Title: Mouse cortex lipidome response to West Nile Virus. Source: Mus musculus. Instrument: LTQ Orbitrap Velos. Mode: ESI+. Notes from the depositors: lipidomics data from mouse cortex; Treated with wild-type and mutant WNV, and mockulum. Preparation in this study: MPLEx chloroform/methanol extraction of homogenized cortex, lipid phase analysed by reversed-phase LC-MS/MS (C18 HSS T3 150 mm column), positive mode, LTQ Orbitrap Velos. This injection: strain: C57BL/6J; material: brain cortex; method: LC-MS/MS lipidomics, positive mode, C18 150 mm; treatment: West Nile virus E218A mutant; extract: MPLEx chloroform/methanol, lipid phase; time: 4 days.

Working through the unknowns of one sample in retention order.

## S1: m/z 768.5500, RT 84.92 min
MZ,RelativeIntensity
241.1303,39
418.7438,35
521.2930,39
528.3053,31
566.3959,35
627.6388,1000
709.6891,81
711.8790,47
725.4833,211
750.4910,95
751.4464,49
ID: Ion formula probably C43H79NO8P+. Much of the strong signal is not assigned to this ion.

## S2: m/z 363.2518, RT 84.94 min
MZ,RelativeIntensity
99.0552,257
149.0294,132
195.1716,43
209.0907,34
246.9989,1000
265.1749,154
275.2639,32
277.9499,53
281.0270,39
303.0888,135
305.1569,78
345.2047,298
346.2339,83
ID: Ion formula probably C22H35O4+. A better scan would help confirm this. Much of the strong signal is not assigned to this ion.

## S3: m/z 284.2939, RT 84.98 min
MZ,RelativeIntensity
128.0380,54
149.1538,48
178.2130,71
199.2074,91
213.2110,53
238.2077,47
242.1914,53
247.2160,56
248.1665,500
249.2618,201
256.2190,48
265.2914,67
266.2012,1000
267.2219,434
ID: Ion formula probably C18H38NO+.

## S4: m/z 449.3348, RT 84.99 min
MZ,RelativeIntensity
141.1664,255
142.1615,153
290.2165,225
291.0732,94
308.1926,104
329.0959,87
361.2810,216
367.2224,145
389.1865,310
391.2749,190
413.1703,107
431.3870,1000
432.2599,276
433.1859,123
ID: Ion formula probably C26H45N2O4+. A better scan would help confirm this.

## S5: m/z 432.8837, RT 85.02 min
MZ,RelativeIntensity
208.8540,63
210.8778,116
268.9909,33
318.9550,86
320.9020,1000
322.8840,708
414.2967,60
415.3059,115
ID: Likely inorganic or metal-containing ion. Estimated probability 0.80.

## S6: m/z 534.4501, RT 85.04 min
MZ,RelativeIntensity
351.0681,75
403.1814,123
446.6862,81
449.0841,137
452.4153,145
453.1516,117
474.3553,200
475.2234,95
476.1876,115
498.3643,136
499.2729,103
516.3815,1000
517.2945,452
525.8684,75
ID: Ion formula probably C33H60NO4+. A better scan would help confirm this. Much of the strong signal is not assigned to this ion.

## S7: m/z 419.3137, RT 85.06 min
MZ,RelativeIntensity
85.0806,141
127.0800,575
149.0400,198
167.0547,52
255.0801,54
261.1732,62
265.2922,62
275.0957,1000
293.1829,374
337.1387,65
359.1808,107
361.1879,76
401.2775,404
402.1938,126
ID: Ion formula probably C26H43O4+. A better scan would help confirm this. Much of the strong signal is not assigned to this ion.

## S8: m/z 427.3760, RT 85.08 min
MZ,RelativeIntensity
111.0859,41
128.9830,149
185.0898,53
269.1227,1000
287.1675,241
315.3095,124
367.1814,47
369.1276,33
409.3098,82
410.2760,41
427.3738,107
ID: The ion is C26H51O4+. A better scan would help confirm this. Much of the strong signal is not assigned to this ion.

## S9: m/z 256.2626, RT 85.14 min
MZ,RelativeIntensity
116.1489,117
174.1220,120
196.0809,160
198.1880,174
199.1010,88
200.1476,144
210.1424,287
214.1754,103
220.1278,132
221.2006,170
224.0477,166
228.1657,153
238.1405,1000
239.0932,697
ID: Ion formula probably C16H34NO+.

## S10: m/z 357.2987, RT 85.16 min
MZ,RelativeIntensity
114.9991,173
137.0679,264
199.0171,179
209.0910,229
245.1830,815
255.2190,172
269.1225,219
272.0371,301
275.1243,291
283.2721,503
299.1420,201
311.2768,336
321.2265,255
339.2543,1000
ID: Ion formula probably C21H41O4+. A better scan would help confirm this. Much of the strong signal is not assigned to this ion.

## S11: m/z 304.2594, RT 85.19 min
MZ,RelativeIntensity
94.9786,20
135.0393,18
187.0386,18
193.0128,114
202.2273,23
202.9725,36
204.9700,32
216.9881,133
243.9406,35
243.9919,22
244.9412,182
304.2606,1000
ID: The ion is C18H35NNaO+. Another ion of the same compound would help confirm this.

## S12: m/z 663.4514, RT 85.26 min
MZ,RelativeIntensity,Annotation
439.2025,137,C26H32O4P+
495.2648,1000,C30H40O4P+
551.3279,654,C34H48O4P+
607.3903,166,C38H56O4P+ (loss of C4H8)
ID: Likely Tris(2,4-di-tert-butylphenyl)phosphate, CC(C)(C)c1ccc(OP(=O)(Oc2ccc(C(C)(C)C)cc2C(C)(C)C)Oc2ccc(C(C)(C)C)cc2C(C)(C)C)c(C(C)(C)C)c1 (C42H63O4P, [M+H]+). Estimated probability 0.80.
Chance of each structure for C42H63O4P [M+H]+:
- Tris(2,4-di-tert-butylphenyl)phosphate, CC(C)(C)c1ccc(OP(=O)(Oc2ccc(C(C)(C)C)cc2C(C)(C)C)Oc2ccc(C(C)(C)C)cc2C(C)(C)C)c(C(C)(C)C)c1 0.80
- tris(3,5-ditert-butylphenyl) phosphate, CC(C)(C)c1cc(OP(=O)(Oc2cc(C(C)(C)C)cc(C(C)(C)C)c2)Oc2cc(C(C)(C)C)cc(C(C)(C)C)c2)cc(C(C)(C)C)c1 0.04
- not listed 0.16

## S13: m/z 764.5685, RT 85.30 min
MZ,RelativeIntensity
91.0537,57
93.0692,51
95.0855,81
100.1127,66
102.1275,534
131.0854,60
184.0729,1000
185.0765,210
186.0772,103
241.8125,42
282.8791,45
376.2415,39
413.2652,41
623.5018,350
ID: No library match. Formula: undetermined. By mass alone: 131.0854 C10H11+, 102.1275 C6H16N+, 95.0855 C7H11+, 93.0692 C7H9+, 91.0537 C7H7+.

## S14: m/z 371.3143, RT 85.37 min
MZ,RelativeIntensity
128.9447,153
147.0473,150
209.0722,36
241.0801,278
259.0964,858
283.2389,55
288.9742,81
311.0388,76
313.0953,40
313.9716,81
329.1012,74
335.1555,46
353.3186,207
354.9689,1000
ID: The ion is C22H43O4+. A better scan would help confirm this. Much of the strong signal is not assigned to this ion.

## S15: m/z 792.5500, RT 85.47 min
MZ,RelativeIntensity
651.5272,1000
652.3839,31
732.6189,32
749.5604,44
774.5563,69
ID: Ion formula probably C45H79NO8P+. Estimated probability 0.88.

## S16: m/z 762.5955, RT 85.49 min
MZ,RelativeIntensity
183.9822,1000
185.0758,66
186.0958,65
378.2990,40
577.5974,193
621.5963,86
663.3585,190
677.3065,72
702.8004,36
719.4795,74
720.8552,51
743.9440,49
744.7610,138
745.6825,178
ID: Ion formula probably C42H85NO8P+. A better scan would help confirm this. Much of the strong signal is not assigned to this ion.

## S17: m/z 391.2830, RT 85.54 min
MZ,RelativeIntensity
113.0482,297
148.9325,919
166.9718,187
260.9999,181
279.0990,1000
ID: Ion formula probably C24H39O4+. A better scan would help confirm this. Much of the strong signal is not assigned to this ion.

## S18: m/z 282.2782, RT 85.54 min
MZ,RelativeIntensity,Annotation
95.0855,107,C7H11+
97.1011,164,C7H13+
100.0756,70,C5H10NO+
109.1011,97,C8H13+
111.1168,110,C8H15+
114.0912,132,C6H12NO+
121.1011,89,C9H13+
128.1068,99,C7H14NO+
135.1167,143,C10H15+
149.1323,126,C11H17+
163.1479,83,
247.2417,378,C18H31+ (loss of H2O + NH3)
265.2522,326,C18H33O+ (loss of NH3)
282.2788,1000,precursor
ID: Tentatively the lipid FA 18:1 amide (C18H35NO, [M+H]+). Estimated probability 0.50.

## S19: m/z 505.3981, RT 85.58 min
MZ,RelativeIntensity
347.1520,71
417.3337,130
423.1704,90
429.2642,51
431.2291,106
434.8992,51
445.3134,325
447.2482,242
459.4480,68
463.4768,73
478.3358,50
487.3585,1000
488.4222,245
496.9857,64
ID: Ion formula probably C30H53N2O4+. A better scan would help confirm this. Much of the strong signal is not assigned to this ion.

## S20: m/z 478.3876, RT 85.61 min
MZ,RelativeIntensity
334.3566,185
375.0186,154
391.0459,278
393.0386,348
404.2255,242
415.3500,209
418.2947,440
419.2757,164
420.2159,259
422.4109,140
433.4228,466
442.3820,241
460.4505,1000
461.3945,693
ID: Ion formula probably C29H52NO4+. A better scan would help confirm this. Much of the strong signal is not assigned to this ion.

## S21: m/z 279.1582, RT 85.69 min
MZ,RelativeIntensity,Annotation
95.0855,172,C7H11+
109.1009,172,C8H13+
121.1014,154,C9H13+
123.1167,120,C9H15+
125.0952,127,C8H13O+
135.1160,115,C10H15+
149.0231,1000,C8H5O3+
149.1320,140,C11H17+
179.1395,94,
191.1036,108,
221.1510,90,
243.2119,113,
261.1718,93,
261.2182,289,
ID: Ion C16H23O4+, likely [M+H]+ of C16H22O4; structure open. Estimated probability 0.84.

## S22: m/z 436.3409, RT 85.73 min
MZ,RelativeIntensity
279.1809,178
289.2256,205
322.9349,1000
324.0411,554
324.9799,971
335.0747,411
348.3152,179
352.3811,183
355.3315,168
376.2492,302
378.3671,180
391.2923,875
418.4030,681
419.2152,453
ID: Ion formula probably C26H46NO4+. A better scan would help confirm this. Much of the strong signal is not assigned to this ion.

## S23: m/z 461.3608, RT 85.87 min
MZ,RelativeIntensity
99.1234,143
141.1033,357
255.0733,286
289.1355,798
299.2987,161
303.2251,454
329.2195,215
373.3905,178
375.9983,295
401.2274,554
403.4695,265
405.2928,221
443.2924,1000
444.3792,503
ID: Ion formula probably C29H49O4+. Another ion of the same compound would help confirm this. Much of the strong signal is not assigned to this ion.

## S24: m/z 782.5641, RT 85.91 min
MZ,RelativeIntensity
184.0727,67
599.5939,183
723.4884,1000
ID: Ion formula probably C42H82NNaO8P+. A better scan would help confirm this.

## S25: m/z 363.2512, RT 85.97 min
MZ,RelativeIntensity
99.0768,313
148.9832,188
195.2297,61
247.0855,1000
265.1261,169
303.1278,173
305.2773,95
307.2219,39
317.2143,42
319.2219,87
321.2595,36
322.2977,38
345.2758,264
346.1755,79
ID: Ion formula probably C22H35O4+. A better scan would help confirm this. Much of the strong signal is not assigned to this ion.

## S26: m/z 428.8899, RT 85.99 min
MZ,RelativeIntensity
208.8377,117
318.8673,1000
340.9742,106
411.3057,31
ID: Likely inorganic or metal-containing ion. Estimated probability 0.80.

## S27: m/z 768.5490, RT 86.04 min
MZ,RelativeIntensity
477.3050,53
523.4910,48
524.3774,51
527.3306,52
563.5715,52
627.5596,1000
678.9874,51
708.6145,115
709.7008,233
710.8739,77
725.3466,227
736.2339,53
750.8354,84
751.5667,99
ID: Tentatively the lipid PA 40:5 (C43H75O8P, [M+NH4]+). A better scan would help confirm this. Estimated probability 0.69.

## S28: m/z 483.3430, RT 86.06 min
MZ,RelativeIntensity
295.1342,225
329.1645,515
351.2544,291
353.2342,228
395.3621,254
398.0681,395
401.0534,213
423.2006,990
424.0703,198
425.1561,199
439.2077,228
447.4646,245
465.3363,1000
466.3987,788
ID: Ion formula probably C29H48NaO4+. A better scan would help confirm this.

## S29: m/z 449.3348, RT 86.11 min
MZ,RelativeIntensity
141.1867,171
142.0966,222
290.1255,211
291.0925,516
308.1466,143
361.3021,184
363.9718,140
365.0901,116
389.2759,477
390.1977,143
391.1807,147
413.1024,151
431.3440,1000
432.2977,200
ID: The ion is C26H45N2O4+. A better scan would help confirm this.
